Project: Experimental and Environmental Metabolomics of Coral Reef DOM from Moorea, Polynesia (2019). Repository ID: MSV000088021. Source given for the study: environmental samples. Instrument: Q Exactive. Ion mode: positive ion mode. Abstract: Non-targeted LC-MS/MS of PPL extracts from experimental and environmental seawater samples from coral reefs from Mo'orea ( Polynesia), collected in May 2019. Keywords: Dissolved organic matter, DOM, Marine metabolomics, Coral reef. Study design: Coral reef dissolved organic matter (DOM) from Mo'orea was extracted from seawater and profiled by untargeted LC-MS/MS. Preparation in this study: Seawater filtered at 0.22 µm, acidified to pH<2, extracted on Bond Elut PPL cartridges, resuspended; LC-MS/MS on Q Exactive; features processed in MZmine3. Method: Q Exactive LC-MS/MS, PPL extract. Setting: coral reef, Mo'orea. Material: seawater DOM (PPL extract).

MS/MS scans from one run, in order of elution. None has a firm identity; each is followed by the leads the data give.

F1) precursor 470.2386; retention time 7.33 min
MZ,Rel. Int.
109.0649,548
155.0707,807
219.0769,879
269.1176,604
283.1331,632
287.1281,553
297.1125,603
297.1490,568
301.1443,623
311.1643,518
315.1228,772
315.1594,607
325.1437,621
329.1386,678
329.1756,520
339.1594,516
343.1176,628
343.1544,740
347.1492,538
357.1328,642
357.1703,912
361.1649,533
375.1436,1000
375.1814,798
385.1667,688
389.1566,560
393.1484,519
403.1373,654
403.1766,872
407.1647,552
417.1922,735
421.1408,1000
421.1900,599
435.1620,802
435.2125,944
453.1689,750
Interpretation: Likely formula C23H32O9 ([M+NH4]+, ion C23H36NO9+).

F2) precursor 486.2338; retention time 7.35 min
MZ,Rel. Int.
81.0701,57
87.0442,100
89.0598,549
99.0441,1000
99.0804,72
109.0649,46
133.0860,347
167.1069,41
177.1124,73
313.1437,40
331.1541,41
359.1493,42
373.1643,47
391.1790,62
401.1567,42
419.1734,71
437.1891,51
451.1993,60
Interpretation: Likely formula C23H32O10 ([M+NH4]+, ion C23H36NO10+). Confidence 0.86.
Peaks:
81.0701: C6H9+
87.0442: C4H7O2+
89.0598: C4H9O2+
99.0441: C5H7O2+
99.0804: C6H11O+
109.0649: C7H9O+
133.0860: C6H13O3+
167.1069: C10H15O2+
177.1124: C8H17O4+
359.1493: C20H23O6+
373.1643: C21H25O6+

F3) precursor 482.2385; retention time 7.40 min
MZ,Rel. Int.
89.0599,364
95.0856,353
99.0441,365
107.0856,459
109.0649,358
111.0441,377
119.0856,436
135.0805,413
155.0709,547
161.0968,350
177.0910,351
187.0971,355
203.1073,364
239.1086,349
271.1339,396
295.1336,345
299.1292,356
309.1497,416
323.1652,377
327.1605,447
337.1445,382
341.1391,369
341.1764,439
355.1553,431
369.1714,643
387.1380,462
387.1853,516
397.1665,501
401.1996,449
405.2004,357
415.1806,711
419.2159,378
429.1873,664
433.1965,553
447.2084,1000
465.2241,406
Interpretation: Composition C24H36NO9+; not identified further. A better scan would help confirm this. Confidence 0.98.
Peaks:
89.0599: C4H9O2+
95.0856: C7H11+
99.0441: C5H7O2+
107.0856: C8H11+
109.0649: C7H9O+
111.0441: C6H7O2+
119.0856: C9H11+
135.0805: C9H11O+
155.0709: C8H11O3+
161.0968: C11H13O+
177.0910: C11H13O2+
187.0971: C9H15O4+
203.1073: C13H15O2+
271.1339: C17H19O3+
323.1652: C21H23O3+
337.1445: C21H21O4+
341.1764: C21H25O4+
355.1553: C21H23O5+
369.1714: C22H25O5+
397.1665: C23H25O6+ (CH11NO3 lost)
405.2004: C18H31NO9+•
419.2159: C19H33NO9+•

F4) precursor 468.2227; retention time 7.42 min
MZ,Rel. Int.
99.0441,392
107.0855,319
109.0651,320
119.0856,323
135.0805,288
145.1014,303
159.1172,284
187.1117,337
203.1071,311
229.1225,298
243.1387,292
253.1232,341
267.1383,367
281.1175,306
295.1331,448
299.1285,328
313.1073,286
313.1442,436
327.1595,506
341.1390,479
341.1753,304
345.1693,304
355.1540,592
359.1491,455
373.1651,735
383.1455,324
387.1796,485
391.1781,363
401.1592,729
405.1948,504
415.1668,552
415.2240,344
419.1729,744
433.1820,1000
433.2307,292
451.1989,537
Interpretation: Likely formula C23H30O9 ([M+NH4]+, ion C23H34NO9+). Confidence 0.96.
Peaks:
99.0441: C5H7O2+
107.0855: C8H11+
109.0651: C7H9O+
119.0856: C9H11+
135.0805: C9H11O+
145.1014: C11H13+
159.1172: C12H15+
187.1117: C13H15O+
203.1071: C13H15O2+
229.1225: C15H17O2+
243.1387: C16H19O2+
253.1232: C17H17O2+
327.1595: C20H23O4+
341.1390: C20H21O5+
341.1753: C21H25O4+
345.1693: C20H25O5+
355.1540: C21H23O5+
359.1491: C20H23O6+
373.1651: C21H25O6+ (C2H9NO3 lost)
387.1796: C22H27O6+ (CH7NO3 lost)
401.1592: C22H25O7+ (CH9NO2 lost)

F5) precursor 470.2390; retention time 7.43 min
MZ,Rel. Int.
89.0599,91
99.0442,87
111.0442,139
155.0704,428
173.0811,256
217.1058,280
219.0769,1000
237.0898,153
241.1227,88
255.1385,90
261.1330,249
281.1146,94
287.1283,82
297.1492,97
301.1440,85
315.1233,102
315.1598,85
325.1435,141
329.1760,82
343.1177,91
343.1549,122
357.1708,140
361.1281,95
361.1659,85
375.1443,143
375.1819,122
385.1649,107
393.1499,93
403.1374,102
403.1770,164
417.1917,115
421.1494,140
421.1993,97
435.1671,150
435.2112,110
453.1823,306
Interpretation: Composition C23H36NO9+; not identified further. A better scan would help confirm this.

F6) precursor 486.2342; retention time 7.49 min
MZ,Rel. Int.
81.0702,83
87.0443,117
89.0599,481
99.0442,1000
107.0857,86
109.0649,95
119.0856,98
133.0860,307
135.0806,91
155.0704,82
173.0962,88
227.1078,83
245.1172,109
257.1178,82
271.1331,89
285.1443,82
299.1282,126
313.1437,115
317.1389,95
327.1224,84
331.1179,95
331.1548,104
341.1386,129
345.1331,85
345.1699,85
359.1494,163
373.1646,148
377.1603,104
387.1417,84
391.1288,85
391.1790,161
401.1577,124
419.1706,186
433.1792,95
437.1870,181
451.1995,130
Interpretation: Likely formula C23H32O10 ([M+NH4]+, ion C23H36NO10+). Confidence 0.85.
Peaks:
81.0702: C6H9+
87.0443: C4H7O2+
89.0599: C4H9O2+
99.0442: C5H7O2+
107.0857: C8H11+
109.0649: C7H9O+
119.0856: C9H11+
133.0860: C6H13O3+
135.0806: C9H11O+
155.0704: C8H11O3+
173.0962: C12H13O+
227.1078: C15H15O2+
245.1172: C15H17O3+
257.1178: C16H17O3+
341.1386: C20H21O5+
345.1699: C20H25O5+
359.1494: C20H23O6+
373.1646: C21H25O6+
377.1603: C20H25O7+
419.1706: C22H27O8+ (CH9NO2 lost)

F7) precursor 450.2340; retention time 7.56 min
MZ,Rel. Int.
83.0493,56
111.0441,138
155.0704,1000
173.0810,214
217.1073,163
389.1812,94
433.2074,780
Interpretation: [M+NH4]+ of C20H32O10, probably 1,4,7,14,17,20-hexaoxacyclohexacosane-8,13,21,26-tetrone, O=C1CCCCC(=O)OCCOCCOC(=O)CCCCC(=O)OCCOCCO1. Likely class: Carboxylic acids and derivatives. Confidence 0.73.
Peaks:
83.0493: C5H7O+
111.0441: C6H7O2+
155.0704: C8H11O3+
173.0810: C8H13O4+
217.1073: C10H17O5+
389.1812: C18H29O9+ (C2H7NO lost)
433.2074: C20H33O10+ (NH3 lost)
Structure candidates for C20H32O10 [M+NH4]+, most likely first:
1,4,7,14,17,20-hexaoxacyclohexacosane-8,13,21,26-tetrone, O=C1CCCCC(=O)OCCOCCOC(=O)CCCCC(=O)OCCOCCO1: 73%
other: 27%

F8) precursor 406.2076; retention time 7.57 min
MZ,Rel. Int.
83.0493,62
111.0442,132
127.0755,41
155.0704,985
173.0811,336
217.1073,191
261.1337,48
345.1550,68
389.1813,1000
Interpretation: [M+NH4]+ of C18H28O9; best candidate, uncertain: 1,4,7,14,17-pentaoxacyclotricosane-8,13,18,23-tetrone, O=C1CCCCC(=O)OCCOC(=O)CCCCC(=O)OCCOCCO1. Likely class: Carboxylic acids and derivatives. Confidence 0.64.
Peaks:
83.0493: C5H7O+
111.0442: C6H7O2+
127.0755: C7H11O2+
155.0704: C8H11O3+
173.0811: C8H13O4+
217.1073: C10H17O5+
261.1337: C12H21O6+
345.1550: C16H25O8+ (C2H7NO lost)
389.1813: C18H29O9+ (NH3 lost)
Structure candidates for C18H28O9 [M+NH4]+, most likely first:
1,4,7,14,17-pentaoxacyclotricosane-8,13,18,23-tetrone, O=C1CCCCC(=O)OCCOC(=O)CCCCC(=O)OCCOCCO1: 64%
other: 36%
